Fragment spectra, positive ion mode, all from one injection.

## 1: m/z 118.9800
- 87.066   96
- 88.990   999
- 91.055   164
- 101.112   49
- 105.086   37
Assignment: Likely inorganic or metal-containing ion. This scan alone may not settle the call. RT = 509 s

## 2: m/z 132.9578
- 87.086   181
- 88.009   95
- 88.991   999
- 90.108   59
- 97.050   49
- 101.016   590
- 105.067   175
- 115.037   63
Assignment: Likely inorganic or metal-containing ion. This scan alone may not settle the call. RT = 511 s

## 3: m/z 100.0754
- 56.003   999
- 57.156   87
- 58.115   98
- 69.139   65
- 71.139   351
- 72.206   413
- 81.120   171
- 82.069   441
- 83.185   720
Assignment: Ion formula probably C5H10NO+. Some main peaks are unassigned, so the spectrum may be mixed. RT = 512 s

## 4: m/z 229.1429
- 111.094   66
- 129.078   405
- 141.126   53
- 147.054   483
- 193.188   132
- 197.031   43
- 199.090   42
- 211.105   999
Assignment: Ion formula probably C12H21O4+. This scan alone may not settle the call. Some main peaks are unassigned, so the spectrum may be mixed. RT = 519 s

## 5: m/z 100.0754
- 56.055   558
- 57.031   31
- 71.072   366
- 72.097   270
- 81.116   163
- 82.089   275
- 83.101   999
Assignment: Ion formula probably C5H10NO+. Some main peaks are unassigned, so the spectrum may be mixed. RT = 520 s

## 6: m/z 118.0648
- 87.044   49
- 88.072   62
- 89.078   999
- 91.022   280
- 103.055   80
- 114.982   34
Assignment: Ion formula probably C8H8N+. This scan alone may not settle the call. Some main peaks are unassigned, so the spectrum may be mixed. RT = 535 s

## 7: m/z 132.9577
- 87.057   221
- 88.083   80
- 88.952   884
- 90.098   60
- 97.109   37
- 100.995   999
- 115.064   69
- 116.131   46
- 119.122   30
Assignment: Likely inorganic or metal-containing ion. This scan alone may not settle the call. RT = 544 s

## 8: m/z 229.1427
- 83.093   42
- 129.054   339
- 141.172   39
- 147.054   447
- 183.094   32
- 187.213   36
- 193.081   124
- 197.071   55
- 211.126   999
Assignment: Ion formula probably C12H21O4+. This scan alone may not settle the call. Some main peaks are unassigned, so the spectrum may be mixed. RT = 548 s

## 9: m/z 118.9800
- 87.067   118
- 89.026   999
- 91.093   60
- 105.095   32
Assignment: Likely inorganic or metal-containing ion. This scan alone may not settle the call. RT = 564 s

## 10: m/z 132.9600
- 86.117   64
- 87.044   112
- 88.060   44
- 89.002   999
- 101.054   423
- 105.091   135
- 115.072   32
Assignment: Likely inorganic or metal-containing ion. This scan alone may not settle the call. RT = 565 s

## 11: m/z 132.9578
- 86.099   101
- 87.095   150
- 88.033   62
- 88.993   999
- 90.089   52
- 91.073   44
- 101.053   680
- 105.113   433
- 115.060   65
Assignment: Likely inorganic or metal-containing ion. This scan alone may not settle the call. RT = 593 s

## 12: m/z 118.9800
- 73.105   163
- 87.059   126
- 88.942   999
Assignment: Likely inorganic or metal-containing ion. This scan alone may not settle the call. RT = 599 s

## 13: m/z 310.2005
- 93.102   107
- 107.126   44
- 121.141   370
- 131.125   127
- 149.115   336
- 157.045   89
- 167.140   85 C9H20NaO+
- 251.164   999
- 277.280   62
- 278.275   82
Assignment: Ion formula probably C15H29NNaO4+. Another ion of the same compound would help confirm this. RT = 621 s

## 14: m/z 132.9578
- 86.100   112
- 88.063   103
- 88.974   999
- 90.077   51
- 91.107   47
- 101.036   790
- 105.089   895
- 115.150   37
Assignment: Likely inorganic or metal-containing ion. This scan alone may not settle the call. RT = 622 s

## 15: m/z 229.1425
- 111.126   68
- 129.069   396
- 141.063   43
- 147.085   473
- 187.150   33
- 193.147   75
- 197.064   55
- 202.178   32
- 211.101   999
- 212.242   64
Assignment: Ion formula probably C12H21O4+. This scan alone may not settle the call. Some main peaks are unassigned, so the spectrum may be mixed. RT = 626 s

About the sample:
Species: Homo sapiens
Acquired on: LTQ Orbitrap Velos (Thermo Scientific)
Preparation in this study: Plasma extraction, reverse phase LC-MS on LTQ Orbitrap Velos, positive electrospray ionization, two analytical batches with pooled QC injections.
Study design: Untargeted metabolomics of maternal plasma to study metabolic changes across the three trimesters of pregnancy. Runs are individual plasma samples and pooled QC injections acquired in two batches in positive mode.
Material: maternal plasma
Project: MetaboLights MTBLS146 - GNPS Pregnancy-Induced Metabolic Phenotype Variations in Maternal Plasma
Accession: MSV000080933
